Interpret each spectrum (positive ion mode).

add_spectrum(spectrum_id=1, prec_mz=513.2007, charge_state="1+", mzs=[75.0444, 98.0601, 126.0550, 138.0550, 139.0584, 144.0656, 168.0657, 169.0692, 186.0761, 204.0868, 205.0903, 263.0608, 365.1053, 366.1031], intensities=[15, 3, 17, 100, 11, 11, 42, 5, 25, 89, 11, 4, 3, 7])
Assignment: Ion formula probably C20H34NO14+. What was isolated is the M+1 isotope of that ion. Retention time: 14 s.

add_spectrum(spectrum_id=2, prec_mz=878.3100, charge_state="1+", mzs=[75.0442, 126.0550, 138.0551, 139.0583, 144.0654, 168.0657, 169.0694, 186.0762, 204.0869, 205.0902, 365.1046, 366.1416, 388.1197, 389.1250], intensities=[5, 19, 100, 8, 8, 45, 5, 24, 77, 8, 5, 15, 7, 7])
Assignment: Fragments with one fitting formula: 144.0654 C6H10NO3+, 75.0442 C3H7O2+. Retention time: 15 s.

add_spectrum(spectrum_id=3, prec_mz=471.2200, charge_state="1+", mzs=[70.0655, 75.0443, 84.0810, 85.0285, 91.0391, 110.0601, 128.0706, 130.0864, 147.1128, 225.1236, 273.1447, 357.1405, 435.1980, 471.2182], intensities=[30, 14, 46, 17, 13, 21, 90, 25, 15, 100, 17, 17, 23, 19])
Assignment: Ion formula probably C18H35N2O12+. A better scan would help confirm this. Retention time: 16 s.
Annotated peaks: m/z 70.0655 C4H8N+; m/z 75.0443 C3H7O2+; m/z 84.0810 C5H10N+; m/z 85.0285 C4H5O2+; m/z 91.0391 C3H7O3+; m/z 110.0601 C6H8NO+; m/z 128.0706 C6H10NO2+; m/z 130.0864 C6H12NO2+; m/z 147.1128 C6H15N2O2+; m/z 225.1236 C11H17N2O3+; m/z 273.1447 C12H21N2O5+; m/z 357.1405 C13H25O11+; m/z 435.1980 C18H31N2O10+ (loss of 2 H2O); m/z 471.2182 precursor

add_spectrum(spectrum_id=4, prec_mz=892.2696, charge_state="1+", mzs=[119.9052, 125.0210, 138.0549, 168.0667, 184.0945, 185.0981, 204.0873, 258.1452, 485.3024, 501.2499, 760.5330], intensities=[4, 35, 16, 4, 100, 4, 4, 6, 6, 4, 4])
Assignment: Ion formula probably C32H55KNO25+. Another ion of the same compound would help confirm this. Some main peaks are unassigned, so the spectrum may be mixed. Retention time: 17 s.

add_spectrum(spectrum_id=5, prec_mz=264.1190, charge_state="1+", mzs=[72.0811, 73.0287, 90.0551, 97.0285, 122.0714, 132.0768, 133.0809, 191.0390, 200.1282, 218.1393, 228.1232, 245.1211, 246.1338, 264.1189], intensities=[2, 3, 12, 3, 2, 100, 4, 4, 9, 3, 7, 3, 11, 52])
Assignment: Ion formula probably C9H18N3O6+. Retention time: 20 s.
Annotated peaks: m/z 90.0551 C3H8NO2+; m/z 132.0768 C4H10N3O2+; m/z 264.1189 precursor

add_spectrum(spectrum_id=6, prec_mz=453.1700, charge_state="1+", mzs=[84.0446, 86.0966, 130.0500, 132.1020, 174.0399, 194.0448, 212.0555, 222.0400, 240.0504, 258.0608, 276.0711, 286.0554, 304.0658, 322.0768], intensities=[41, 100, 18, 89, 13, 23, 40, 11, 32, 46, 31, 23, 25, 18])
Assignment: Ion formula probably C17H29N2O12+. Likely class: Carboxylic acids and derivatives. Retention time: 24 s.
Annotated peaks: m/z 84.0446 C4H6NO+; m/z 86.0966 C5H12N+; m/z 130.0500 C5H8NO3+; m/z 132.1020 C6H14NO2+; m/z 174.0399 C6H8NO5+; m/z 194.0448 C9H8NO4+; m/z 212.0555 C9H10NO5+; m/z 222.0400 C10H8NO5+; m/z 240.0504 C10H10NO6+; m/z 258.0608 C10H12NO7+; m/z 276.0711 C10H14NO8+; m/z 304.0658 C11H14NO9+; m/z 322.0768 C11H16NO10+

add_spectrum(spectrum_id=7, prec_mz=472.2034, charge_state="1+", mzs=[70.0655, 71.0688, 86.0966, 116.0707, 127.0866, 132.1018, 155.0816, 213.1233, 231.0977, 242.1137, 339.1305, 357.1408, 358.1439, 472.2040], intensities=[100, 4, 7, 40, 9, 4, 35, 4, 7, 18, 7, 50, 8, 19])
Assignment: Fragments with one fitting formula: 116.0707 C5H10NO2+, 86.0966 C5H12N+, 70.0655 C4H8N+. Retention time: 25 s.

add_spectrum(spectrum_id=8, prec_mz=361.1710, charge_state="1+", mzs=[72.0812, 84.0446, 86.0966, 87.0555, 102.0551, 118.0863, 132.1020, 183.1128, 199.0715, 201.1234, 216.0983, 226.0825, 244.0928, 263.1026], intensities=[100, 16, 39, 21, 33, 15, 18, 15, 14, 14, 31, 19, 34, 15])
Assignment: [M+H]+ of C14H24N4O7; a weak lead is Asp-Gln-Val, CC(C)C(NC(=O)C(CCC(N)=O)NC(=O)C(N)CC(=O)O)C(=O)O or something close to it. Retention time: 25 s.
Annotated peaks: m/z 72.0812 C4H10N+; m/z 84.0446 C4H6NO+; m/z 86.0966 C5H12N+; m/z 87.0555 C3H7N2O+; m/z 102.0551 C4H8NO2+; m/z 118.0863 C5H12NO2+; m/z 132.1020 C6H14NO2+; m/z 183.1128 C9H15N2O2+; m/z 199.0715 C8H11N2O4+; m/z 201.1234 C9H17N2O3+; m/z 216.0983 C8H14N3O4+; m/z 226.0825 C9H12N3O4+; m/z 244.0928 C9H14N3O5+; m/z 263.1026 C13H15N2O4+ (loss of CH10N2O3)

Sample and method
Source: Homo sapiens
Mass spectrometer: Q Exactive
Run details: time: day 8; extract: ethanol-water (9:1); material: feces; method: C18 reverse phase, positive ESI, Q Exactive
Tags: SEED, untargeted metabolomics, fecal
